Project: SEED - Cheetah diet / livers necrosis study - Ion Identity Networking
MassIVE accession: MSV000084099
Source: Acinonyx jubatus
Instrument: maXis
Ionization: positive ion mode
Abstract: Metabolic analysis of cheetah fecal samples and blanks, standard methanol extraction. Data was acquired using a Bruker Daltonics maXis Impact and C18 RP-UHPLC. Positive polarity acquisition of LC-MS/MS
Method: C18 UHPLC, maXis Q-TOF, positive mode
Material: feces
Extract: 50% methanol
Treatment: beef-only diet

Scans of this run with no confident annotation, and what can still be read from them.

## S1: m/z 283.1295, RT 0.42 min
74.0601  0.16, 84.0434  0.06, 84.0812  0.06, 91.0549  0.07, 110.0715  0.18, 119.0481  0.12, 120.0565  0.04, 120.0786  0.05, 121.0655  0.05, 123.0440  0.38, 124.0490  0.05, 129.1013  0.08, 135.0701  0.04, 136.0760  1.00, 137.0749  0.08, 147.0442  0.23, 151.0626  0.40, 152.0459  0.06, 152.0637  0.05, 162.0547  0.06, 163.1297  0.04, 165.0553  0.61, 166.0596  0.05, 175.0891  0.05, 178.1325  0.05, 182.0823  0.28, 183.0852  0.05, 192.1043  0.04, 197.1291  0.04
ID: Tentatively Thr-Tyr, CC(O)C(N)C(=O)NC(Cc1ccc(O)cc1)C(=O)O or a related isomer (C13H18N2O5, [M+H]+). Likely class: Carboxylic acids and derivatives.
Structure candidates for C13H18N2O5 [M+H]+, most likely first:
- Thr-Tyr, CC(O)C(N)C(=O)NC(Cc1ccc(O)cc1)C(=O)O: 60%
- CC(OC(=O)C(N)Cc1ccc(O)cc1)C(N)C(=O)O: 4%
- CC(N)C(O)C(=O)NC(Cc1ccc(O)cc1)C(=O)O (in silico): 3%
- none of these: 33%
Annotated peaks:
- 74.0601: C3H8NO+
- 84.0812: C5H10N+
- 91.0549: C7H7+
- 121.0655: C8H9O+
- 123.0440: C7H7O2+
- 136.0760: C8H10NO+
- 147.0442: C9H7O2+
- 151.0626: C8H9NO2+•
- 162.0547: C9H8NO2+
- 165.0553: C9H9O3+
- 182.0823: C9H12NO3+

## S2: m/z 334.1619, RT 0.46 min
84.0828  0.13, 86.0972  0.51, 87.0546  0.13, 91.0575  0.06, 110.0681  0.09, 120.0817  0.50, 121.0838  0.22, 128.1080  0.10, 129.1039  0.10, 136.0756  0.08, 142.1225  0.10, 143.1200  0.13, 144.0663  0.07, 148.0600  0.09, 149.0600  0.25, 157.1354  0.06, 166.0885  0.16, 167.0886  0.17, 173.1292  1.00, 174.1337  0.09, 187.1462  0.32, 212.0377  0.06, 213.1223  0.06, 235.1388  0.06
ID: Ion C13H24N3O7+, likely [M+H]+ of C13H23N3O7; structure open. This scan alone may not settle the call.
Structure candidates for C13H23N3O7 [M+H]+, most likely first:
- Asp-Leu-Ser, CC(C)CC(NC(=O)C(N)CC(=O)O)C(=O)NC(CO)C(=O)O: 8%
- Asp-Ile-Ser, CCC(C)C(NC(=O)C(N)CC(=O)O)C(=O)NC(CO)C(=O)O: 6%
- Ile-Asp-Ser, CCC(C)C(N)C(=O)NC(CC(=O)O)C(=O)NC(CO)C(=O)O: 3%
- none of these: 83%
Annotated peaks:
- 86.0972: C5H12N+
- 87.0546: C3H7N2O+
- 120.0817: C8H10N+
- 128.1080: C7H14NO+
- 136.0756: C8H10NO+
- 142.1225: C8H16NO+
- 144.0663: C6H10NO3+
- 148.0600: C5H10NO4+
- 149.0600: C9H9O2+
- 173.1292: C8H17N2O2+

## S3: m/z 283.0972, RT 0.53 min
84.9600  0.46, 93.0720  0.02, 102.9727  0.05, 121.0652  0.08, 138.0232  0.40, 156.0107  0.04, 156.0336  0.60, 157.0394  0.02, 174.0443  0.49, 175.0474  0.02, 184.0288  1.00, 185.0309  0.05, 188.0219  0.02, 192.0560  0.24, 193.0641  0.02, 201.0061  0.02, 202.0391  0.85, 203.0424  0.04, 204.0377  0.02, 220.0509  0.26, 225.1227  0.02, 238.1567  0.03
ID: Likely calcium adduct ion: CaC11H19N2O4+.

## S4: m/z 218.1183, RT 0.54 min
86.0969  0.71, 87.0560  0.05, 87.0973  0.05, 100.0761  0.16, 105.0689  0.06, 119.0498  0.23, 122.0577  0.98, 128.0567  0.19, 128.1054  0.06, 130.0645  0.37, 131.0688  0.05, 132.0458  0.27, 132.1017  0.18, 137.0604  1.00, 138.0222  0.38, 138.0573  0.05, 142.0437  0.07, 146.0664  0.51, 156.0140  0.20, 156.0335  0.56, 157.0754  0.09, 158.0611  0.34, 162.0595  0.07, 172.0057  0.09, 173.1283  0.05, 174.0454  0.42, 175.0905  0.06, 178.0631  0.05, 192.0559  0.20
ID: Small ions: 100.0761 C5H10NO+, 86.0969 C5H12N+. Possible markers: 86.0969 (leucine or isoleucine immonium). No confident formula. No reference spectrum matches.

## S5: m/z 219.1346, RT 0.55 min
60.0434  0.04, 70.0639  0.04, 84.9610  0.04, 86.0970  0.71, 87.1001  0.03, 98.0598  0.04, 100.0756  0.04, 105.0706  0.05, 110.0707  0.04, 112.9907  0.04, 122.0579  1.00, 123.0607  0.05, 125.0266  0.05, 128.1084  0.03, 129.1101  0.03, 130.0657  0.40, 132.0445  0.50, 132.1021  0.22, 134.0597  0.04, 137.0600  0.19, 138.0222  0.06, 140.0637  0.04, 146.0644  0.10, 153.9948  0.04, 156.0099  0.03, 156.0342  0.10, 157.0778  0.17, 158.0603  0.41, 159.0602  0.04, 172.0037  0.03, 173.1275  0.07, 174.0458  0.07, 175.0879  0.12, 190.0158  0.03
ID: Tentatively Serylleucine, CC(C)CC(NC(=O)C(N)CO)C(=O)O or a related isomer (C9H18N2O4, [M+H]+). Likely class: Carboxylic acids and derivatives.
Structure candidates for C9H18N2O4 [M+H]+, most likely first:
- Serylleucine, CC(C)CC(NC(=O)C(N)CO)C(=O)O: 15%
- Ser-Ile, CCC(C)C(NC(=O)C(N)CO)C(=O)O: 4%
- none of these: 81%
Annotated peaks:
- 86.0970: C5H12N+
- 105.0706: C8H9+
- 130.0657: C9H8N+
- 132.1021: C6H14NO2+
- 134.0597: C8H8NO+
- 137.0600: C8H9O2+

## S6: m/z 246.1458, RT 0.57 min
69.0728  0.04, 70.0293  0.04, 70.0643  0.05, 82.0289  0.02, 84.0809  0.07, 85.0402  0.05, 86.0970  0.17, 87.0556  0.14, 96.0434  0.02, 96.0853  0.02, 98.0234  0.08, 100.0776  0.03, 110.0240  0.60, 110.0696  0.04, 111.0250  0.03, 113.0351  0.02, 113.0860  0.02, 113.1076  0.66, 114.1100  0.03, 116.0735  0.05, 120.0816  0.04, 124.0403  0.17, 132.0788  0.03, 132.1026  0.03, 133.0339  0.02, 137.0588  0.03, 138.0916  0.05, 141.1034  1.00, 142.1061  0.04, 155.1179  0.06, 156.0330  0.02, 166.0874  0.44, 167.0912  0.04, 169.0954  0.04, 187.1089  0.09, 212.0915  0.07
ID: Tentatively Asn-Leu, CC(C)CC(NC(=O)C(N)CC(N)=O)C(=O)O or a related isomer (C10H19N3O4, [M+H]+). Likely class: Carboxylic acids and derivatives.
Structure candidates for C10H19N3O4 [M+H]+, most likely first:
- Asn-Leu, CC(C)CC(NC(=O)C(N)CC(N)=O)C(=O)O: 64%
- Asparaginyl-Isoleucine, CCC(C)C(NC(=O)C(N)CC(N)=O)C(=O)O: 4%
- none of these: 32%
Annotated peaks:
- 70.0293: C3H4NO+
- 84.0809: C5H10N+
- 85.0402: C3H5N2O+
- 86.0970: C5H12N+
- 87.0556: C3H7N2O+
- 98.0234: C4H4NO2+
- 110.0240: C5H4NO2+
- 113.1076: C6H13N2+
- 120.0816: C8H10N+
- 124.0403: C6H6NO2+
- 138.0916: C8H12NO+
- 141.1034: C7H13N2O+
- 155.1179: C8H15N2O+
- 166.0874: C9H12NO2+
- 187.1089: C8H15N2O3+

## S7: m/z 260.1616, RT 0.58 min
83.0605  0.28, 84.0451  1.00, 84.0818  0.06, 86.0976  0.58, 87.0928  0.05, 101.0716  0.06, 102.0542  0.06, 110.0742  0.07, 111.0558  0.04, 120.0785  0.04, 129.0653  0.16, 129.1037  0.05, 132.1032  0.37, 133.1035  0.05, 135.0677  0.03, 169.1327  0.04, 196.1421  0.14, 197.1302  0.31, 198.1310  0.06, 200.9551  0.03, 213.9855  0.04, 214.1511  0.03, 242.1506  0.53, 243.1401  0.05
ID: Ion C11H22N3O4+, likely [M+H]+ of C11H21N3O4; structure open. Likely class: Carboxylic acids and derivatives. This scan alone may not settle the call.
Structure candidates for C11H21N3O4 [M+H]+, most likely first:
- Gln-Ile, CCC(C)C(NC(=O)C(N)CCC(N)=O)C(=O)O: 9%
- Gln-Leu, CC(C)CC(NC(=O)C(N)CCC(N)=O)C(=O)O: 5%
- none of these: 86%
Annotated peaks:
- 83.0605: C4H7N2+
- 84.0451: C4H6NO+
- 84.0818: C5H10N+
- 86.0976: C5H12N+
- 87.0928: C4H11N2+
- 101.0716: C4H9N2O+
- 129.0653: C5H9N2O2+
- 132.1032: C6H14NO2+
- 242.1506: C11H20N3O3+

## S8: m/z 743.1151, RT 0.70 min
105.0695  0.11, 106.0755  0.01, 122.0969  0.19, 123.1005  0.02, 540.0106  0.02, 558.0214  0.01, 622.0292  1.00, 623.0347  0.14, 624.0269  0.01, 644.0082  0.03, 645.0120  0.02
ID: Small ions: 122.0969 C8H12N+, 105.0695 C8H9+. No confident formula. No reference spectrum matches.

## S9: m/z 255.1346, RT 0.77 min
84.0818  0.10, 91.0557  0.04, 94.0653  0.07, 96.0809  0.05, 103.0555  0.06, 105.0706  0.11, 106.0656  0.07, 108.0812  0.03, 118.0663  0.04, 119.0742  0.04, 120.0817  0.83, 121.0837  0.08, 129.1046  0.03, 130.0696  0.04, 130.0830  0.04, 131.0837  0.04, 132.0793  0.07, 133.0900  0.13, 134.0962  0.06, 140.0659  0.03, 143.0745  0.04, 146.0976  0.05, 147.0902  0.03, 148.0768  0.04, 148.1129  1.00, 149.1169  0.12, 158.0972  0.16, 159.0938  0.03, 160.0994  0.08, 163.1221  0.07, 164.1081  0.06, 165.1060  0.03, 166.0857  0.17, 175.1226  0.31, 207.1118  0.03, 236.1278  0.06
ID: Ion C12H19N2O4+, likely [M+H]+ of C12H18N2O4; structure open.
Structure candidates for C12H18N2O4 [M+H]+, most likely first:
- pyrraline, NC(CCCCn1c(C=O)ccc1CO)C(=O)O: 30%
- none of these: 70%
Annotated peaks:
- 84.0818: C5H10N+
- 94.0653: C6H8N+
- 96.0809: C6H10N+
- 103.0555: C8H7+
- 105.0706: C8H9+
- 106.0656: C7H8N+
- 118.0663: C8H8N+
- 120.0817: C8H10N+
- 133.0900: C9H11N+•
- 146.0976: C10H12N+
- 148.0768: C9H10NO+
- 148.1129: C10H14N+
- 158.0972: C11H12N+
- 164.1081: C10H14NO+
- 175.1226: C11H15N2+

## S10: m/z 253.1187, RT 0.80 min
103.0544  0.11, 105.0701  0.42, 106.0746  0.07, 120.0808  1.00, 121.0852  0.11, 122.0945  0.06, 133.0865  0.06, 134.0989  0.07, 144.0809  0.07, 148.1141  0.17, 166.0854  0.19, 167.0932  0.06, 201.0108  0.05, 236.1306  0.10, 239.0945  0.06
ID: Best ion formula, uncertain: C12H17N2O4+.
Annotated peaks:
- 103.0544: C8H7+
- 105.0701: C8H9+
- 120.0808: C8H10N+
- 133.0865: C6H13O3+
- 144.0809: C10H10N+

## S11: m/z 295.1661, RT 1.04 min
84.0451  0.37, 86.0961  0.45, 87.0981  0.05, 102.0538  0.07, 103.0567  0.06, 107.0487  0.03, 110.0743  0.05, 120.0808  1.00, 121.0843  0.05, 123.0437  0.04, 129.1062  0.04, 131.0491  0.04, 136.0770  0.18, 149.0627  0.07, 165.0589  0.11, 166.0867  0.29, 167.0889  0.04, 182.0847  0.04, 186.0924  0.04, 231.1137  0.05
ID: Ion C15H23N2O4+, likely [M+H]+ of C15H22N2O4; structure open.
Structure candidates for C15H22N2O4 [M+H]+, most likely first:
- 2-(6-aminohexanoylamino)-3-(4-hydroxyphenyl)propanoic acid, NCCCCCC(=O)NC(Cc1ccc(O)cc1)C(=O)O: 14%
- H-Leu-Tyr-OH, CC(C)CC(N)C(=O)NC(Cc1ccc(O)cc1)C(=O)O: 13%
- Ile-Tyr, CCC(C)C(N)C(=O)NC(Cc1ccc(O)cc1)C(=O)O: 4%
- none of these: 69%
Annotated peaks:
- 84.0451: C4H6NO+
- 86.0961: C5H12N+
- 120.0808: C8H10N+
- 123.0437: C7H7O2+
- 136.0770: C8H10NO+
- 166.0867: C9H12NO2+
- 186.0924: C12H12NO+
- 231.1137: C13H15N2O2+

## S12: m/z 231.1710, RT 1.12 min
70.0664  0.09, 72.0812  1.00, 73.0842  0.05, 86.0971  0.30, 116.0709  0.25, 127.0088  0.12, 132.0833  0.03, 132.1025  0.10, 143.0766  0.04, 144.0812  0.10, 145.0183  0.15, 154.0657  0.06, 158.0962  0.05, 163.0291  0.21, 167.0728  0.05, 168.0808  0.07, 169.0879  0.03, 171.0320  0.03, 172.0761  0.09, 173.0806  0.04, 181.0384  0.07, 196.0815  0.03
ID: Ion C11H23N2O3+, likely [M+H]+ of C11H22N2O3; structure open. Likely class: Carboxylic acids and derivatives. This scan alone may not settle the call.
Structure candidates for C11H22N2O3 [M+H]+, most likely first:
- ValylIsoleucine, CCC(C)C(NC(=O)C(N)C(C)C)C(=O)O: 7%
- Valylleucine, CC(C)CC(NC(=O)C(N)C(C)C)C(=O)O: 3%
- none of these: 90%
Annotated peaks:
- 70.0664: C4H8N+
- 72.0812: C4H10N+
- 86.0971: C5H12N+
- 116.0709: C5H10NO2+
- 132.1025: C6H14NO2+

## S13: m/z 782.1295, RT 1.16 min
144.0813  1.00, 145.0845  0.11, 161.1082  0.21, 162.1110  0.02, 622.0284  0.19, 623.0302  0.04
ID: Small ions: 161.1082 C10H13N2+, 144.0813 C10H10N+. No confident formula. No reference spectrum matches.

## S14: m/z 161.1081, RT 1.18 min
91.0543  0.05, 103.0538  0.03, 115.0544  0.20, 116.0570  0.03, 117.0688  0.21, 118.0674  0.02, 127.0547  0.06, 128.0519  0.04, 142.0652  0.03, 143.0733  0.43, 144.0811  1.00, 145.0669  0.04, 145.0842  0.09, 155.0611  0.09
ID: Likely Tryptamine, NCCc1c[nH]c2ccccc12 (C10H12N2, [M+H]+). Likely class: Indoles and derivatives.
Structure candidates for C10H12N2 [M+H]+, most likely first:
- Tryptamine, NCCc1c[nH]c2ccccc12: 83%
- none of these: 17%
Annotated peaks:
- 91.0543: C7H7+
- 115.0544: C9H7+
- 143.0733: C10H9N+•
- 144.0811: C10H10N+

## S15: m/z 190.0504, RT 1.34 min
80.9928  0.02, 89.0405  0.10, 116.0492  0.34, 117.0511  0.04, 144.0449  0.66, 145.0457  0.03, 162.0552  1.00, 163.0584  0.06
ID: Likely Kynurenic acid, O=C(O)c1cc(=O)c2ccccc2[nH]1 (C10H7NO3, [M+H]+). Likely class: Quinolines and derivatives.
Structure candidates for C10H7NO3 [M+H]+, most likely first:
- Kynurenic acid, O=C(O)c1cc(=O)c2ccccc2[nH]1: 79%
- 8-hydroxy-2-quinolinecarboxylic acid, O=C(O)c1ccc2cccc(O)c2n1: 5%
- none of these: 16%
Annotated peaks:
- 116.0492: C8H6N+
- 144.0449: C9H6NO+
- 162.0552: C9H8NO2+
